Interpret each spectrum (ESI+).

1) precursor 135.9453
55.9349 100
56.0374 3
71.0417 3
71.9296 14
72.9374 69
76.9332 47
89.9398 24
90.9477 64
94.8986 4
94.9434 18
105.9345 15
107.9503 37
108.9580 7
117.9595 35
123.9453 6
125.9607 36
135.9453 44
Likely inorganic or metal-containing ion. tR 4 s.

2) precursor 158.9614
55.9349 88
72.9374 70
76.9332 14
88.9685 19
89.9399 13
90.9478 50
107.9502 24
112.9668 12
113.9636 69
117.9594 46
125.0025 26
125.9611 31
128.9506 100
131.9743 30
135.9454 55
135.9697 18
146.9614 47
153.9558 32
Likely inorganic or metal-containing ion. tR 5 s.

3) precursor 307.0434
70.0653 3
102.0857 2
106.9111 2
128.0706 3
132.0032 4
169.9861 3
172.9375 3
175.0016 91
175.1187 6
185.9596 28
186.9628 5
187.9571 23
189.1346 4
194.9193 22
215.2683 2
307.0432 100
[M+K]+ of C10H12N4O5, probably Inosine, O=c1nc[nH]c2c1ncn2C1OC(CO)C(O)C1O. Another ion of the same compound would help confirm this. tR 17 s.
Peak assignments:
m/z 175.0016 C5H4KN4O+ loss of C5H8O4
m/z 307.0432 C10H12KN4O5+ precursor

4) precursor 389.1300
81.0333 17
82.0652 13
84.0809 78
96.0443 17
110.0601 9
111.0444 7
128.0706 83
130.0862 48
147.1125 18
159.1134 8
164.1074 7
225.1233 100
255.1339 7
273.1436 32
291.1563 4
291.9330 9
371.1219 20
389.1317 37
C12H26N2O10P+; most likely C12H25N2O10P as [M+H]+. No structure assigned. tR 18 s.
Peak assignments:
m/z 81.0333 C5H5O+
m/z 82.0652 C5H8N+
m/z 84.0809 C5H10N+
m/z 96.0443 C5H6NO+
m/z 110.0601 C6H8NO+
m/z 111.0444 C6H7O2+
m/z 128.0706 C6H10NO2+
m/z 130.0862 C6H12NO2+
m/z 147.1125 C6H15N2O2+
m/z 159.1134 C7H15N2O2+
m/z 164.1074 C10H14NO+
m/z 225.1233 C11H17N2O3+ loss of CH9O7P
m/z 291.1563 C12H23N2O6+ loss of H3PO4
m/z 371.1219 C12H24N2O9P+ loss of H2O
m/z 389.1317 C12H26N2O10P+ precursor
Ranked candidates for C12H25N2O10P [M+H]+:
Fructoselysine 6-phosphate, NC(CCCCNCC(=O)C(O)C(O)C(O)COP(=O)(O)O)C(=O)O: 30%
NC(CCCCNCC(=O)C(OP(=O)(O)O)C(O)C(O)CO)C(=O)O (in silico): 5%
NCCCCC(NCC(=O)C(OP(=O)(O)O)C(O)C(O)CO)C(=O)O: 4%
none of these: 61%

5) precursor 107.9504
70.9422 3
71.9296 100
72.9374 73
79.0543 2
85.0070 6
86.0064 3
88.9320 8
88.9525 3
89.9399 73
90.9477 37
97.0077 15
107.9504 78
Likely inorganic or metal-containing ion. tR 6 s.

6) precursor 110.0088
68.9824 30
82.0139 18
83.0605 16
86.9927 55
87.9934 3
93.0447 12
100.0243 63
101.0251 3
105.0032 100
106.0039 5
Likely magnesium adduct ion: MgC3H4NO2+. tR 13 s.

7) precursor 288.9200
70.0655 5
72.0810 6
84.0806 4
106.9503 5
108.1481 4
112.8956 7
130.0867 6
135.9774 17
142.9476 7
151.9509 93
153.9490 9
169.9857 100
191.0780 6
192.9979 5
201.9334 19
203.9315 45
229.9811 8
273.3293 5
Likely inorganic or metal-containing ion. tR 14 s.

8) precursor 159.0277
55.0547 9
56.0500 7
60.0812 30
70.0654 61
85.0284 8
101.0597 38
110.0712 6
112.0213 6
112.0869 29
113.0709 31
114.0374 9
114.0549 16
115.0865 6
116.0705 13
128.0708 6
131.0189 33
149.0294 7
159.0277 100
Likely inorganic or metal-containing ion. This scan alone may not settle the call. tR 20 s.

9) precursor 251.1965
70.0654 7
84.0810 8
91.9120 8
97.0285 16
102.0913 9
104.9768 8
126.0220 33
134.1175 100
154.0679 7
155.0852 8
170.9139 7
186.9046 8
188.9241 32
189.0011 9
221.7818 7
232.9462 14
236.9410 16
The ion is C11H27N2O4+. This scan alone may not settle the call. tR 17 s.
Peak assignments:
m/z 70.0654 C4H8N+ loss of C7H19NO4
m/z 84.0810 C5H10N+ loss of C6H17NO4
m/z 97.0285 C5H5O2+ loss of C6H22N2O2
m/z 102.0913 C5H12NO+ loss of C6H15NO3
m/z 134.1175 C6H16NO2+ loss of C5H11NO2
Ranked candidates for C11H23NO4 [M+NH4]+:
tert-butyl N,N-bis(2-methoxyethyl)carbamate, COCCN(CCOC)C(=O)OC(C)(C)C: 25%
none of these: 75%

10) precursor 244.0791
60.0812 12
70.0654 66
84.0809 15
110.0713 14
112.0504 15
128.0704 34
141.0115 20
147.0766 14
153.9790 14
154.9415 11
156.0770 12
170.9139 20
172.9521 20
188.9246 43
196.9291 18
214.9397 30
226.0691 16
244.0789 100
Best ion formula, uncertain: C8H15NNaO6+. This scan alone may not settle the call. tR 19 s.

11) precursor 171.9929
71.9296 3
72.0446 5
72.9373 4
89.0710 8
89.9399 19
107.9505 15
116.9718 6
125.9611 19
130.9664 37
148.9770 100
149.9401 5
Likely inorganic or metal-containing ion. tR 4 s.

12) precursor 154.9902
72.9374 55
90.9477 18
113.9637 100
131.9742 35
Likely inorganic or metal-containing ion. tR 4 s.

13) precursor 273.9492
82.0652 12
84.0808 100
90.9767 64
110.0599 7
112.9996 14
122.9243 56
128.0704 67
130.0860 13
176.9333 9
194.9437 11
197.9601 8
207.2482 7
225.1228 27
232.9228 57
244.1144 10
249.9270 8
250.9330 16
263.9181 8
Likely inorganic or metal-containing ion. This scan alone may not settle the call. tR 13 s.

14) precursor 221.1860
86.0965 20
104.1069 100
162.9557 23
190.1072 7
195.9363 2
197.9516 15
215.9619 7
Ranked ion formulas (unconfirmed): C10H25N2O3+ (45% of fragment height). By mass alone: 104.1069 C5H14NO+, 86.0965 C5H12N+. Commonly read as 104.1069 (choline), 86.0965 (leucine or isoleucine immonium), though other structures fit. tR 16 s.

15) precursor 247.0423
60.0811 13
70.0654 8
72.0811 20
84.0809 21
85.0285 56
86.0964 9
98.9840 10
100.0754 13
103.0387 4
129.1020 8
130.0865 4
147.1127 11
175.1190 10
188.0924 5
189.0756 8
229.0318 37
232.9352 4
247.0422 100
Ranked ion formulas (unconfirmed): C5H15N2O5S2+ (61% of fragment height). Precursor loses H2O to 229.0318. By mass alone: 103.0387 C4H7O3+, 85.0285 C4H5O2+. Commonly read as 85.0285 (the acylcarnitine marker), though other structures fit. tR 19 s.

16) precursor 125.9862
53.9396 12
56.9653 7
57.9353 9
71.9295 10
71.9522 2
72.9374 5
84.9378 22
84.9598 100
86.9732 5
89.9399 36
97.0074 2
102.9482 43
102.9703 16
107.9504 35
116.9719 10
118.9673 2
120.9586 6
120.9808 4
Likely inorganic or metal-containing ion. tR 3 s.

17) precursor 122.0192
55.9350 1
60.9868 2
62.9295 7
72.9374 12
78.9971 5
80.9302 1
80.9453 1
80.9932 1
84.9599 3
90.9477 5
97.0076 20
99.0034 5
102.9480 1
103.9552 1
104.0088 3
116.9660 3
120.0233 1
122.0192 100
Likely magnesium adduct ion: MgC3H7O2Na+. This scan alone may not settle the call. tR 8 s.

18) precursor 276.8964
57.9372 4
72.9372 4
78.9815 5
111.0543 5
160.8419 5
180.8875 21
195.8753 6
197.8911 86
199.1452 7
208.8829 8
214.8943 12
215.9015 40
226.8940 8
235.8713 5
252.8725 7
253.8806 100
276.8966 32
Likely inorganic or metal-containing ion. tR 3 s.

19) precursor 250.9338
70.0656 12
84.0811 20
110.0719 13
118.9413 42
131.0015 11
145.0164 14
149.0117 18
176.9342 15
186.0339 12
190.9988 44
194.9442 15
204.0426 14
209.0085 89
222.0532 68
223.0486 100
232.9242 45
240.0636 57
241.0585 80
Likely inorganic or metal-containing ion. This scan alone may not settle the call. tR 13 s.

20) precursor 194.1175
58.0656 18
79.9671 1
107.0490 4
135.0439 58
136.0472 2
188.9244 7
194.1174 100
Tentatively (4-carboxyphenyl)methyl-trimethylazanium, C[N+](C)(C)Cc1ccc(C(=O)O)cc1 (C11H16NO2, [M]+). tR 4 s.
Peak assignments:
m/z 58.0656 C3H8N+ loss of C8H8O2
m/z 107.0490 C7H7O+ loss of C4H9NO
m/z 135.0439 C8H7O2+ loss of C3H9N
m/z 194.1174 C11H16NO2+ precursor
Ranked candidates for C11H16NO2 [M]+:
(4-carboxyphenyl)methyl-trimethylazanium, C[N+](C)(C)Cc1ccc(C(=O)O)cc1: 57%
(3-carboxyphenyl)methyl-trimethylazanium, C[N+](C)(C)Cc1cccc(C(=O)O)c1: 6%
none of these: 37%

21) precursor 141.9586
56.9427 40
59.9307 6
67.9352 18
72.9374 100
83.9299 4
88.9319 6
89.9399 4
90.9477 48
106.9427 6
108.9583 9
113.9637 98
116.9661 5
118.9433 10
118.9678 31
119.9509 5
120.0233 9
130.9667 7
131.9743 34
Likely inorganic or metal-containing ion. tR 11 s.

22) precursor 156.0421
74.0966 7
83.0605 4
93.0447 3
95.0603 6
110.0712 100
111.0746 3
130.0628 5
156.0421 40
Likely inorganic or metal-containing ion. This scan alone may not settle the call. tR 15 s.

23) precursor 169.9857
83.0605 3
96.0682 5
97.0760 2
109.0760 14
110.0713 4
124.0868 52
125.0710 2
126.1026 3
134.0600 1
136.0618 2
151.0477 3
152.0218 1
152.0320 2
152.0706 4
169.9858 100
Likely inorganic or metal-containing ion. This scan alone may not settle the call. tR 16 s.

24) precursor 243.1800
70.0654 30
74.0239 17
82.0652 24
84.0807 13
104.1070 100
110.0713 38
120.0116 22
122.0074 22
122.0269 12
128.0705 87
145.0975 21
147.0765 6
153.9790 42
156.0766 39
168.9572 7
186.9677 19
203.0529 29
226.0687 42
By mass alone: 156.0766 C6H10N3O2+, 145.0975 C6H13N2O2+, 128.0705 C6H10NO2+, 110.0713 C5H8N3+, 104.1070 C5H14NO+, 84.0807 C5H10N+, 82.0652 C5H8N+, 74.0239 C2H4NO2+, 70.0654 C4H8N+. Commonly read as 110.0713 (histidine immonium), 104.1070 (choline), 70.0654 (proline immonium), though other structures fit. tR 17 s.

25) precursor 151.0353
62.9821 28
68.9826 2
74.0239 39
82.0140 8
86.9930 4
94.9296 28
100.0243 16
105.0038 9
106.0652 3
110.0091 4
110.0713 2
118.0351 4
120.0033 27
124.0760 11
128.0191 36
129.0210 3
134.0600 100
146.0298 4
Likely magnesium adduct ion: MgC5H7N2O2+. This scan alone may not settle the call. tR 14 s.

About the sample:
Source: Mus musculus
Instrument: Q Exactive
Run details: method: C18 reverse phase, positive ESI, Q Exactive; extract: methanol-water (1:1); material: kidney; sex: female
Project: ABX 3D Mouse Plates 17-21
